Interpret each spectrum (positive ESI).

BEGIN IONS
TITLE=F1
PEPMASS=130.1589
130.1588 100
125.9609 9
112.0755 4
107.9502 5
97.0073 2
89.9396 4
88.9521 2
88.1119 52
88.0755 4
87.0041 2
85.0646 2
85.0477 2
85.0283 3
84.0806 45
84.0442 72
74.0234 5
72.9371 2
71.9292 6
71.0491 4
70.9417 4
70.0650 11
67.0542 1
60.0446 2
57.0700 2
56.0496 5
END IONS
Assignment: Best ion formula, uncertain: C8H20N+. Observed at 79 s.

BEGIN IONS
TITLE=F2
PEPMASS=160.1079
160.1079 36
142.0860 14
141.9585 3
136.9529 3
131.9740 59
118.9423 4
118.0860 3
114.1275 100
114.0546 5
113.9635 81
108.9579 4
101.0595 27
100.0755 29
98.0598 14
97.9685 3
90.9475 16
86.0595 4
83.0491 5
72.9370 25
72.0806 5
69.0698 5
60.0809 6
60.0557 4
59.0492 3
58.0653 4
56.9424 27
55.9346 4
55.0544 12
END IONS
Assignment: Best ion formula, uncertain: C6H14N3O2+. Some main peaks are unassigned, so the spectrum may be mixed. Observed at 83 s.

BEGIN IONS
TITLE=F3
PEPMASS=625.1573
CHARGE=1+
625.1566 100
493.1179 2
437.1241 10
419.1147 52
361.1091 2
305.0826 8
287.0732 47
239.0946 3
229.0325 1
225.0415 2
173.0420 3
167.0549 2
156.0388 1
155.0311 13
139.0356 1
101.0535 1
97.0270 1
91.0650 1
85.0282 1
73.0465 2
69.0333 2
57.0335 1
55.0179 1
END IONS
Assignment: C22H34NaO19+; most likely C22H34O19 as [M+Na]+. No structure assigned. Class: Organooxygen compounds. (p = 0.81). Observed at 65 s.
Peak formulas, by exact mass: 155.0311 C5H8NaO4+; 173.0420 C5H10NaO5+; 287.0732 C10H16NaO8+; 419.1147 C15H24NaO12+; 625.1566 precursor
Possible structures for C22H34O19 [M+Na]+ (probability): Ribocitrin, O=C(O)CCC(CC(=O)O)(OC1OC(CO)C(OC2OC(CO)C(O)C2OC2OC(CO)C(O)C2O)C1O)C(=O)O, p=0.46; O=C(O)CCC(CC(=O)O)(OC1OC(CO)C(OC2OC(CO)C(O)C2O)C1OC1OC(CO)C(O)C1O)C(=O)O, p=0.18; something else, p=0.36

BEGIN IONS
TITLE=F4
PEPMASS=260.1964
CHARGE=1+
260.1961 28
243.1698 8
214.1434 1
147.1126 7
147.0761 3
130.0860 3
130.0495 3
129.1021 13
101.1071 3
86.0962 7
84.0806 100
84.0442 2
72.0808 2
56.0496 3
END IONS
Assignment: [M+H]+ of C12H25N3O3; a weak lead is H-Lys-Leu-OH, CC(C)CC(NC(=O)C(N)CCCCN)C(=O)O or something close to it. Class: Carboxylic acids and derivatives. (p = 0.57). Observed at 65 s.
Peak formulas, by exact mass: 84.0806 C5H10N+; 86.0962 C5H12N+; 129.1021 C6H13N2O+; 147.1126 C6H15N2O2+; 243.1698 C12H23N2O3+; 260.1961 precursor
Possible structures for C12H25N3O3 [M+H]+ (probability): H-Lys-Leu-OH, CC(C)CC(NC(=O)C(N)CCCCN)C(=O)O, p=0.57; Lysyl-Isoleucine, CCC(C)C(NC(=O)C(N)CCCCN)C(=O)O, p=0.04; something else, p=0.39

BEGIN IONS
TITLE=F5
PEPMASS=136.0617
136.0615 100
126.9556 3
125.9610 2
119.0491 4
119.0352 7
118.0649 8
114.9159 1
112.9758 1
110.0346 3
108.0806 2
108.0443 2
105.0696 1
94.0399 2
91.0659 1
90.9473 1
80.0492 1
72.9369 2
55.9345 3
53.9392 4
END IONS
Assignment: Composition C5H6N5+; not identified further. Observed at 80 s.

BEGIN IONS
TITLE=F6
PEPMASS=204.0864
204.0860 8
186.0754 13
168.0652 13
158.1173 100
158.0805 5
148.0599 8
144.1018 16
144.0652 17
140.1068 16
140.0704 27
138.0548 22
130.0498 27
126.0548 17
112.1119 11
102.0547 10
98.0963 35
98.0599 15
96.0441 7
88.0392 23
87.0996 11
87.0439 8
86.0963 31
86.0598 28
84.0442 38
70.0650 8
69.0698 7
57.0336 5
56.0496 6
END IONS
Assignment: C8H14NO5+; most likely C8H13NO5 as [M+H]+. No structure assigned. (p = 0.93). Observed at 72 s.
Peak formulas, by exact mass: 56.0496 C3H6N+; 57.0336 C3H5O+; 69.0698 C5H9+; 70.0650 C4H8N+; 84.0442 C4H6NO+; 86.0598 C4H8NO+; 86.0963 C5H12N+; 87.0439 C4H7O2+; 88.0392 C3H6NO2+; 96.0441 C5H6NO+; 98.0599 C5H8NO+; 98.0963 C6H12N+; 102.0547 C4H8NO2+; 126.0548 C6H8NO2+; 130.0498 C5H8NO3+; 138.0548 C7H8NO2+; 140.0704 C7H10NO2+; 144.0652 C6H10NO3+; 148.0599 C5H10NO4+; 158.0805 C7H12NO3+; 168.0652 C8H10NO3+; 186.0754 C8H12NO4+; 204.0860 precursor
Possible structures for C8H13NO5 [M+H]+ (probability): 2-(propanoylamino)pentanedioic acid, CCC(=O)NC(CCC(=O)O)C(=O)O, p=0.24; something else, p=0.76

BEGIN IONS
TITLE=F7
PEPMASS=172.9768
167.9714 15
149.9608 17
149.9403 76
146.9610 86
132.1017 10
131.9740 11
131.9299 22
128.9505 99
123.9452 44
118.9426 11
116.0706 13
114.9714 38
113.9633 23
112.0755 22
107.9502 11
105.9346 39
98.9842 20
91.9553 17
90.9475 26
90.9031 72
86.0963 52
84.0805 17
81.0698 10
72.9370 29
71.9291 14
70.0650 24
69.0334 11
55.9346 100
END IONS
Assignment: Reads as inorganic or metal-containing ion. (p = 0.80). Observed at 72 s.

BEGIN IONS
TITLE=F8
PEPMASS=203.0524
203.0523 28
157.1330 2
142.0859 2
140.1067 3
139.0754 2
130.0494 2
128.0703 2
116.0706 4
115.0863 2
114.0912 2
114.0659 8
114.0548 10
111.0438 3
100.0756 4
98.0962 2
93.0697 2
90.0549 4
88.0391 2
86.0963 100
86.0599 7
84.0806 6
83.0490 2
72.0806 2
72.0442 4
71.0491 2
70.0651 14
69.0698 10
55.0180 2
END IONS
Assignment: Best ion formula, uncertain: C4H7N6O4+. May be an in-source fragment. Some main peaks are unassigned, so the spectrum may be mixed. Observed at 67 s.

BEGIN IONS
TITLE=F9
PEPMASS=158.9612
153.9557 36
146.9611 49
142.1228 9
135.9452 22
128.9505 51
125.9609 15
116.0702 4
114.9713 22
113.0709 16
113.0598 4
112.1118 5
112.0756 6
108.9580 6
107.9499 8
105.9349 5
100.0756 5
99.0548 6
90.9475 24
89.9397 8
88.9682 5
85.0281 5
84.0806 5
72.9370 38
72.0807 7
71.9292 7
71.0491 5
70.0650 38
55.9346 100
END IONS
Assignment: Reads as inorganic or metal-containing ion. (p = 0.80). Observed at 75 s.

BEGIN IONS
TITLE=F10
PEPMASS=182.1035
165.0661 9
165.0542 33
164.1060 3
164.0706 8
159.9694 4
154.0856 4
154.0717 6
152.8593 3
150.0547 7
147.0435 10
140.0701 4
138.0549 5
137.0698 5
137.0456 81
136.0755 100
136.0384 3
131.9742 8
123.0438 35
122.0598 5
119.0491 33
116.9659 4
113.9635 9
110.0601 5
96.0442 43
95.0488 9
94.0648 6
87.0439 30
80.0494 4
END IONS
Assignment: Best ion formula, uncertain: C7H12N5O+. This ion alone may not settle the call. Observed at 77 s.

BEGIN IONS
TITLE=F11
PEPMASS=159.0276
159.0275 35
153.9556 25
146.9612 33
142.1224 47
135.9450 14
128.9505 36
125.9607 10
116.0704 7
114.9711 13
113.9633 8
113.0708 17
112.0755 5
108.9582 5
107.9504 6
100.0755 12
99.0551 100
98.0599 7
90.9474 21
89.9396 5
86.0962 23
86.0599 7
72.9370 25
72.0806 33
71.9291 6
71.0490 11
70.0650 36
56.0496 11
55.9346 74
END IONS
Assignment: Small ions: 71.0490 C4H7O+. Observed at 67 s.

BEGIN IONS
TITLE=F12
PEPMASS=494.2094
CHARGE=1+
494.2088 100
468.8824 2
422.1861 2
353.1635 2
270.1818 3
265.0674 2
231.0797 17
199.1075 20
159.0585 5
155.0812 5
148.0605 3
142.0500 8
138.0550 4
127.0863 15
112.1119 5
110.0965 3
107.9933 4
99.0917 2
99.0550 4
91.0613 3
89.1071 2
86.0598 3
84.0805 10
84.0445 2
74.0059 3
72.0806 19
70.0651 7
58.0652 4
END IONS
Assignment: Small ions: 155.0812 C7H11N2O2+, 148.0605 C5H10NO4+, 142.0500 C6H8NO3+, 138.0550 C7H8NO2+, 127.0863 C6H11N2O+, 112.1119 C7H14N+, 110.0965 C7H12N+, 99.0917 C5H11N2+, 99.0550 C4H7N2O+, 89.1071 C4H13N2+, 86.0598 C4H8NO+, 84.0805 C5H10N+, 84.0445 C4H6NO+, 72.0806 C4H10N+, 70.0651 C4H8N+, 58.0652 C3H8N+. Formula candidates: C27H32N3O4S+, score 0.33. Observed at 70 s.

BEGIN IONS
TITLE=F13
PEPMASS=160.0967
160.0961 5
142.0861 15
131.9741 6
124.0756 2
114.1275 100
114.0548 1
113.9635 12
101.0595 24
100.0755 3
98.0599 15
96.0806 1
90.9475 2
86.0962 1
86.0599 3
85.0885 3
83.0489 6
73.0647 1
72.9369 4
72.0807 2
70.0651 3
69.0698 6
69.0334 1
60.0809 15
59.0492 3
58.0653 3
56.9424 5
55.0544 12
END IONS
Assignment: C7H14NO3+; most likely C7H13NO3 as [M+H]+. No structure assigned. Observed at 74 s.

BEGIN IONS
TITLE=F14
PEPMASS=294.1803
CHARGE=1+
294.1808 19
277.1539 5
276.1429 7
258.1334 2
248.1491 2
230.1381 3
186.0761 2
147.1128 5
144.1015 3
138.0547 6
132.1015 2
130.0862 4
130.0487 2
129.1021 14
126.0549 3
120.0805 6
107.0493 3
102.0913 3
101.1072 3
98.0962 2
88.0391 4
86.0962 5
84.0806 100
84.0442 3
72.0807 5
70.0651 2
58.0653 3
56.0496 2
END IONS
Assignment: [M+H]+ of C15H23N3O3; a weak lead is Lysylphenylalanine, NCCCCC(N)C(=O)NC(Cc1ccccc1)C(=O)O or something close to it. Class: Carboxylic acids and derivatives. (p = 0.55). Observed at 73 s.
Peak formulas, by exact mass: 72.0807 C4H10N+; 84.0806 C5H10N+; 86.0962 C5H12N+; 120.0805 C8H10N+; 129.1021 C6H13N2O+; 138.0547 C7H8NO2+; 147.1128 C6H15N2O2+; 277.1539 C15H21N2O3+; 294.1808 precursor
Possible structures for C15H23N3O3 [M+H]+ (probability): Lysylphenylalanine, NCCCCC(N)C(=O)NC(Cc1ccccc1)C(=O)O, p=0.55; phenylalanyllysine, NCCCCC(NC(=O)C(N)Cc1ccccc1)C(=O)O, p=0.06; something else, p=0.39

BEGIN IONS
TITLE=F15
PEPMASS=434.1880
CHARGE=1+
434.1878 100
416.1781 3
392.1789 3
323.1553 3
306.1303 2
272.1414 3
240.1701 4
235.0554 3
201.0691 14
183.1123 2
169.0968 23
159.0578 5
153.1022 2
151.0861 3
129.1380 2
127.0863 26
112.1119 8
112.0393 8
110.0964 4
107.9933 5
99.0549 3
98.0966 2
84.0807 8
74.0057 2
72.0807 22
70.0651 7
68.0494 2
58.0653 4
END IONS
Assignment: C17H32N5O4S2+; most likely C17H31N5O4S2 as [M+H]+. No structure assigned. (p = 0.85). Observed at 82 s.
Peak formulas, by exact mass: 58.0653 C3H8N+; 68.0494 C4H6N+; 70.0651 C4H8N+; 72.0807 C4H10N+; 74.0057 C2H4NS+; 84.0807 C5H10N+; 98.0966 C6H12N+; 99.0549 C4H7N2O+; 107.9933 C2H6NS2+; 110.0964 C7H12N+; 112.0393 C5H6NO2+; 112.1119 C7H14N+; 127.0863 C6H11N2O+; 129.1380 C7H17N2+; 151.0861 C8H11N2O+; 153.1022 C8H13N2O+; 159.0578 C6H11N2OS+; 169.0968 C8H13N2O2+; 183.1123 C9H15N2O2+; 240.1701 C12H22N3O2+; 272.1414 C12H22N3O2S+; 306.1303 C12H24N3O2S2+; 323.1553 C12H27N4O2S2+; 416.1781 C17H30N5O3S2+; 434.1878 precursor

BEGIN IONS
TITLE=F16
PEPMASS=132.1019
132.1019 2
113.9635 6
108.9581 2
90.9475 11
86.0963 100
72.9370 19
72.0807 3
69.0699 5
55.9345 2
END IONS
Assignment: [M+H]+ of C6H13NO2; a weak lead is Isoleucine, CCC(C)C(N)C(=O)O or something close to it. Class: Carboxylic acids and derivatives. (p = 0.62). Observed at 86 s.
Peak formulas, by exact mass: 69.0699 C5H9+; 86.0963 C5H12N+; 132.1019 precursor
Possible structures for C6H13NO2 [M+H]+ (probability): Isoleucine, CCC(C)C(N)C(=O)O, p=0.62; Leucine, CC(C)CC(N)C(=O)O, p=0.06; something else, p=0.32

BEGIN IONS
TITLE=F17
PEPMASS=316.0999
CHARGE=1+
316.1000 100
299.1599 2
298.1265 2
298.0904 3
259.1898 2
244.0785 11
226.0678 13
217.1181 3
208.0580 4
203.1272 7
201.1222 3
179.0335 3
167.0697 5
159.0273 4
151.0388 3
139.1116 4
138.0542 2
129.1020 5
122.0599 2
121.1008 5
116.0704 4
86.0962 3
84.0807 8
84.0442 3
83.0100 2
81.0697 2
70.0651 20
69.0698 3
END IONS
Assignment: [M+Na]+ of C11H19NO8; probably N-Acetylmuramic Acid, CC(=O)NC1C(O)OC(CO)C(O)C1OC(C)C(=O)O or a near isomer. (p = 0.79). Observed at 65 s.
Peak formulas, by exact mass: 69.0698 C5H9+; 70.0651 C4H8N+; 81.0697 C6H9+; 83.0100 C2H4NaO2+; 84.0442 C4H6NO+; 84.0807 C5H10N+; 86.0962 C5H12N+; 116.0704 C5H10NO2+; 121.1008 C9H13+; 122.0599 C7H8NO+; 138.0542 C7H8NO2+; 139.1116 C9H15O+; 151.0388 C8H7O3+; 167.0697 C9H11O3+; 179.0335 C9H7O4+; 203.1272 C10H19O4+; 208.0580 C8H11NNaO4+; 226.0678 C8H13NNaO5+; 244.0785 C8H15NNaO6+; 316.1000 precursor
Possible structures for C11H19NO8 [M+Na]+ (probability): N-Acetylmuramic Acid, CC(=O)NC1C(O)OC(CO)C(O)C1OC(C)C(=O)O, p=0.77; something else, p=0.23

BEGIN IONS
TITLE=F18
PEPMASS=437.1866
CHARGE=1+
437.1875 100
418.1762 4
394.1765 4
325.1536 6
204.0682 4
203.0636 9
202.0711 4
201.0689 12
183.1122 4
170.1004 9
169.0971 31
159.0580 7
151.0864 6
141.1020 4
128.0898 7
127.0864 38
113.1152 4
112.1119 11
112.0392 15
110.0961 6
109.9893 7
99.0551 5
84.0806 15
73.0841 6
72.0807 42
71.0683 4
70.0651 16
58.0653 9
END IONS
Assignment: Small ions: 169.0971 C8H13N2O2+, 151.0864 C8H11N2O+, 141.1020 C7H13N2O+, 127.0864 C6H11N2O+, 112.1119 C7H14N+, 112.0392 C5H6NO2+, 110.0961 C7H12N+, 99.0551 C4H7N2O+, 84.0806 C5H10N+, 72.0807 C4H10N+, 70.0651 C4H8N+, 58.0653 C3H8N+. Formula candidates: C18H34N2O6PS+, score 0.19. Observed at 70 s.

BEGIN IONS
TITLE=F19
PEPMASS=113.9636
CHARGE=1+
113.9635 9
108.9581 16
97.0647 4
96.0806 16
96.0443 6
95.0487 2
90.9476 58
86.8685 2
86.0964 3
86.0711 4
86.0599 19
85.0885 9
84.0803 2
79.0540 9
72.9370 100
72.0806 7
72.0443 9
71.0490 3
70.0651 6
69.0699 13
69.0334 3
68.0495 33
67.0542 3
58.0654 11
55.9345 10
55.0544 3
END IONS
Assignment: Reads as iron adduct ion (FeC2H4NO+). (p = 0.97). Observed at 77 s.

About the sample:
Species: Mus musculus
Mass spectrometer: Q Exactive
Preparation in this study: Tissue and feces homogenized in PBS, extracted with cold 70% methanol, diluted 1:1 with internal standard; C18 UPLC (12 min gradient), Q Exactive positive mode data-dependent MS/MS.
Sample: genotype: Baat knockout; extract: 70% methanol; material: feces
Title: BAAT knockout mouse metabolome
Tags: Mouse, bile acid, BAAT
Accession: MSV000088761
